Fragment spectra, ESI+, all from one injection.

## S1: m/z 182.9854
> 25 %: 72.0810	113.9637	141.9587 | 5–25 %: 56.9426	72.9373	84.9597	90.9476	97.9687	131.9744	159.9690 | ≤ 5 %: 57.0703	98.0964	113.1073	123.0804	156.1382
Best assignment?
Likely iron adduct ion: FeC5H7N2O2+. Estimated probability 0.82. Retention time: 3.3 min.

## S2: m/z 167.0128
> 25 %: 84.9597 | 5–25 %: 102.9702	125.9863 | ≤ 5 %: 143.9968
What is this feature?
Reads as inorganic or metal-containing ion. Estimated probability 0.80. Retention time: 3.3 min.

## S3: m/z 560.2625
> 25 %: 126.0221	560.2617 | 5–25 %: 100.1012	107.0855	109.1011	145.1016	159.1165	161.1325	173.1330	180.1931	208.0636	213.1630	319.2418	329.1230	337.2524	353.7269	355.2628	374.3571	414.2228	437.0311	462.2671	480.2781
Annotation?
By mass alone: 173.1330 C13H17+, 161.1325 C12H17+, 159.1165 C12H15+, 145.1016 C11H13+, 109.1011 C8H13+, 107.0855 C8H11+. Retention time: 3.4 min.

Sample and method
Organism: Mus sp.
Instrument: Q Exactive
Material: small intestine lumen contents
Study: Mice GI lumen contents
